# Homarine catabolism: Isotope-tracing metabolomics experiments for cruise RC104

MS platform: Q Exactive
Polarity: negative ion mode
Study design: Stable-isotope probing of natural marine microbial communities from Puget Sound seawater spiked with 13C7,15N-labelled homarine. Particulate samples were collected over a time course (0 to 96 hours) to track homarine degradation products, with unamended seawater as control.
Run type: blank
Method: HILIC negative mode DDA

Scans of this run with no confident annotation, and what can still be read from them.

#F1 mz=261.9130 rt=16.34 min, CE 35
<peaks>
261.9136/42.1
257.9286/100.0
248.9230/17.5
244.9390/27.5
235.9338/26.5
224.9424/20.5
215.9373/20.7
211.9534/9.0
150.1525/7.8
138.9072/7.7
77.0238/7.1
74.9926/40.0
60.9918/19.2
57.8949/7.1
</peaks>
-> Reads as inorganic or metal-containing ion.

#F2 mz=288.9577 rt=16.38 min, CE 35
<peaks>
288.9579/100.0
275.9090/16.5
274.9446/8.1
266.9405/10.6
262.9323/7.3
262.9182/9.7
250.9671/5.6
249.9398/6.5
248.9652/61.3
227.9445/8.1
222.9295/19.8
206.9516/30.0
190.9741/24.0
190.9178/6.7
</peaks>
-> Reads as inorganic or metal-containing ion.

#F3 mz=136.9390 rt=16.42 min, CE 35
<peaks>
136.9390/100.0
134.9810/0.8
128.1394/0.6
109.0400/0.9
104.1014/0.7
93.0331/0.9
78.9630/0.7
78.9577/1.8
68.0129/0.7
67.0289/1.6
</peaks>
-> Reads as inorganic or metal-containing ion. A better scan would help confirm this.

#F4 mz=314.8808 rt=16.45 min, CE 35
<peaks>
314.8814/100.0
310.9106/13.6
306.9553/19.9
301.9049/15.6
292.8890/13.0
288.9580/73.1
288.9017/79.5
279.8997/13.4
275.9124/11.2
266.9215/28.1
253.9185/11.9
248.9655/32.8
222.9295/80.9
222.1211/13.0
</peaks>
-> Reads as inorganic or metal-containing ion.

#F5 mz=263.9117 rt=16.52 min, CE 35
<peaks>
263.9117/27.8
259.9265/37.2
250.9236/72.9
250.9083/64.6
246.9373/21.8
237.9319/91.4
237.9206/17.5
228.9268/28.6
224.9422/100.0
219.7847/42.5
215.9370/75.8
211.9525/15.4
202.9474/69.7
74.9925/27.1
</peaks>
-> Reads as inorganic or metal-containing ion.

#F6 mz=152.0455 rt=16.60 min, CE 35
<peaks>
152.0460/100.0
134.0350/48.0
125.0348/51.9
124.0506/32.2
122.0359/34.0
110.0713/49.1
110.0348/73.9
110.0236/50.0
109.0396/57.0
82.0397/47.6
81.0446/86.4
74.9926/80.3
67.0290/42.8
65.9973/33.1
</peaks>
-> Neutral losses: H2O to 134.0350, HCN to 125.0348, C2H2O to 110.0348, HNCO to 109.0396. By mass alone: 122.0359 C5H4N3O-.

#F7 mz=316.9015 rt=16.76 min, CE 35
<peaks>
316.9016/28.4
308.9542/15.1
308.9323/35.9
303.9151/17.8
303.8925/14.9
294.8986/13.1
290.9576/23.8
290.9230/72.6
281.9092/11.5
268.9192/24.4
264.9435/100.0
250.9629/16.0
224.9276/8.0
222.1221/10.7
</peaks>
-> Reads as inorganic or metal-containing ion.

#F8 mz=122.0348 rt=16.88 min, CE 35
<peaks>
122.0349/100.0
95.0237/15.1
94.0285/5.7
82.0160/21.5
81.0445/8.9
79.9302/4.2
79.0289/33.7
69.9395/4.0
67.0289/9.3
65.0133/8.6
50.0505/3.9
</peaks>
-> Neutral losses: HCN to 95.0237, HNCO to 79.0289.

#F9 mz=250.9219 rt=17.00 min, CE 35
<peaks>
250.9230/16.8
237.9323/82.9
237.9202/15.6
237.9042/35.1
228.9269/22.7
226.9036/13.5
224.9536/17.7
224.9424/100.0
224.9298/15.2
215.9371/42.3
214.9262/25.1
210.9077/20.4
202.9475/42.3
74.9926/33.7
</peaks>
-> Reads as inorganic or metal-containing ion.

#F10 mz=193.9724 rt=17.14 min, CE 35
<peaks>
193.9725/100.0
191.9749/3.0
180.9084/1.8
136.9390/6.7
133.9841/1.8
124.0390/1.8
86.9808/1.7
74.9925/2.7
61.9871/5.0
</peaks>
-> Reads as inorganic or metal-containing ion. A better scan would help confirm this.

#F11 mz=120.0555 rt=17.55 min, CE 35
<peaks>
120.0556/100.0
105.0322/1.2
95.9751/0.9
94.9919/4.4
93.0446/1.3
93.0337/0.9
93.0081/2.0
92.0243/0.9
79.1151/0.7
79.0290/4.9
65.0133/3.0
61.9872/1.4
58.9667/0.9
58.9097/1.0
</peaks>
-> Neutral losses: HCN to 93.0446, C2H4 to 92.0243.

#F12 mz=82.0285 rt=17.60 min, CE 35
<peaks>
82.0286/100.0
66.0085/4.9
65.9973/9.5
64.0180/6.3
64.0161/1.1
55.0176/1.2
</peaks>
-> Neutral losses: H2O to 64.0180, HCN to 55.0176.

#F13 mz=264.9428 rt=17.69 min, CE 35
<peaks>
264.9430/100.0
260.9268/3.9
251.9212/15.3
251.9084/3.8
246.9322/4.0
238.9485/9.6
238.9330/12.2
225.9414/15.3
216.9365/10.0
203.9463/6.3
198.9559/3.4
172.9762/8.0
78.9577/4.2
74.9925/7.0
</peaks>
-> Reads as inorganic or metal-containing ion.

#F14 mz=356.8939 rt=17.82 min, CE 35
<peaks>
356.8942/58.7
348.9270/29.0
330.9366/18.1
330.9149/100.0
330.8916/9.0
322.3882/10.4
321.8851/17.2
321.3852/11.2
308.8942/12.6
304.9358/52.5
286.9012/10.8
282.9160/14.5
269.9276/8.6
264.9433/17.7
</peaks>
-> Reads as inorganic or metal-containing ion.

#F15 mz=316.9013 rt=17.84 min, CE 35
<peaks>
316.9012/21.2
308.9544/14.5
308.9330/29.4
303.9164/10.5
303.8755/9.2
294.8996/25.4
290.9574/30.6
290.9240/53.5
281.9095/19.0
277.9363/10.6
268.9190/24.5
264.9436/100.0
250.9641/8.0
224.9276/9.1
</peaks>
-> Reads as inorganic or metal-containing ion.

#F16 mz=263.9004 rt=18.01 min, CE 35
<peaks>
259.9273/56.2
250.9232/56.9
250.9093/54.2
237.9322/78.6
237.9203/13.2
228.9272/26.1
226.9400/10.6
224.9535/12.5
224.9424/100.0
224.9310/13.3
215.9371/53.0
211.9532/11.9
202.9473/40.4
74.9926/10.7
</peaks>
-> Reads as inorganic or metal-containing ion.

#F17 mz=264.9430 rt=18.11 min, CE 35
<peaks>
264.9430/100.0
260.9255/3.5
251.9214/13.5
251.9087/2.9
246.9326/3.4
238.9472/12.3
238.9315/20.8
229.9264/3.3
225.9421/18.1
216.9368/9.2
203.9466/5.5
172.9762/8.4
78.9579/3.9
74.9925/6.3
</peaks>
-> Reads as inorganic or metal-containing ion.

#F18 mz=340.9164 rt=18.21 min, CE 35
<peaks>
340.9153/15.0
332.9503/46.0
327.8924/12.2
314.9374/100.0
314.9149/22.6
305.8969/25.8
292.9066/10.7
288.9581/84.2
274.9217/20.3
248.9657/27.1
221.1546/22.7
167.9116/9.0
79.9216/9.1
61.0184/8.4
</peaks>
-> Reads as inorganic or metal-containing ion. The spectrum may be mixed.

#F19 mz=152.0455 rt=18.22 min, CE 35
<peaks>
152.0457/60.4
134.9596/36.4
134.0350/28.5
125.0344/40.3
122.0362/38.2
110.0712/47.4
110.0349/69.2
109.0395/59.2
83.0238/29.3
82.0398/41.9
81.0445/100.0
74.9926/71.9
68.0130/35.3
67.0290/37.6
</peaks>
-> Neutral losses: HCN to 125.0344, CH2O to 122.0362, C2H2O to 110.0349, HNCO to 109.0395. By mass alone: 122.0362 C5H4N3O-.

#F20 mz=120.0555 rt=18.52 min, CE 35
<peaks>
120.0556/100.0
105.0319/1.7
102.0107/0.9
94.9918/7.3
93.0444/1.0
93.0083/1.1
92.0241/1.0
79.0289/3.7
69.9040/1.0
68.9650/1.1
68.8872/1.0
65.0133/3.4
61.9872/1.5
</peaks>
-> Neutral losses: HCN to 93.0444, C2H4 to 92.0241.

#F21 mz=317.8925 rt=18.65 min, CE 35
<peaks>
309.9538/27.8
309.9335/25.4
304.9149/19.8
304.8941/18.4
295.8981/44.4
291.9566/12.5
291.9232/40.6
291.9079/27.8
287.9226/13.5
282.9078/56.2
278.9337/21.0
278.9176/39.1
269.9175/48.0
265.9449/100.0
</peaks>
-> Reads as inorganic or metal-containing ion.

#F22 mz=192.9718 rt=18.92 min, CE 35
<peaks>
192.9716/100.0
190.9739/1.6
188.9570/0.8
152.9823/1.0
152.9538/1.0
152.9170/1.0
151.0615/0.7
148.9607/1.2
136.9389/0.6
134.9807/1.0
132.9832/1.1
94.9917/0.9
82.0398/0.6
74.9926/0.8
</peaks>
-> Reads as inorganic or metal-containing ion.

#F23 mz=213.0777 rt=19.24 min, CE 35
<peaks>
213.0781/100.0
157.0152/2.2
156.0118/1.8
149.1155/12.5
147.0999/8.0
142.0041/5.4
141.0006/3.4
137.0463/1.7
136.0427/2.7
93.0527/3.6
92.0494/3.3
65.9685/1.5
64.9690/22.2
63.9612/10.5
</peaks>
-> Neutral losses: C4H8 to 157.0152. By mass alone: 157.0152 C6H5O5-.

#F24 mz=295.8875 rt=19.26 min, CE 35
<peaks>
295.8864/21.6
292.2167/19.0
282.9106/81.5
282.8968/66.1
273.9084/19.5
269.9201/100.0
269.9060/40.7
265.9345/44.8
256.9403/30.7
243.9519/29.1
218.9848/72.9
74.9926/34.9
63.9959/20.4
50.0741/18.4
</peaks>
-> Reads as inorganic or metal-containing ion.

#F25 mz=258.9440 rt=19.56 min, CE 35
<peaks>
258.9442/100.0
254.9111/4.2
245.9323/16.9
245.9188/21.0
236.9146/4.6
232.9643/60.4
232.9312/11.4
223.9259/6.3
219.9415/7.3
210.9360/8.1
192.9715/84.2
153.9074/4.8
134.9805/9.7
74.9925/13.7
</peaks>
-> Reads as inorganic or metal-containing ion.

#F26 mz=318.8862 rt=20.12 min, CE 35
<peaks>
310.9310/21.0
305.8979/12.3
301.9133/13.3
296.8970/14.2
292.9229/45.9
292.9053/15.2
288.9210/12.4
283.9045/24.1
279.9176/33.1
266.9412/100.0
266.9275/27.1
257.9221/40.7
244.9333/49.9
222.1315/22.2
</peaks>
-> Reads as inorganic or metal-containing ion.

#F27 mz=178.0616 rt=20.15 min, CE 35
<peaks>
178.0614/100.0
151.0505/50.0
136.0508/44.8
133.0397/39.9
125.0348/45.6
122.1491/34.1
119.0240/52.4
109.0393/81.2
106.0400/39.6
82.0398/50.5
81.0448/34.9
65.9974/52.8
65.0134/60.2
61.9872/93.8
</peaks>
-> Tentative composition C8H8N3O2-. A better scan would help confirm this.

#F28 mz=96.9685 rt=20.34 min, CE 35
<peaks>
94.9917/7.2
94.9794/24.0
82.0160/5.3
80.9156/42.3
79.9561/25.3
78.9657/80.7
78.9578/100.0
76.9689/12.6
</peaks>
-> Reads as inorganic or metal-containing ion. The spectrum may be mixed.

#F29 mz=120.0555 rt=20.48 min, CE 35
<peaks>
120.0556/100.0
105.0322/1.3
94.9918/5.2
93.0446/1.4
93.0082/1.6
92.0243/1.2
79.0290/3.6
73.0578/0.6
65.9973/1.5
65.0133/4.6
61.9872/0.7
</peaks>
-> Neutral losses: HCN to 93.0446, C2H4 to 92.0243.
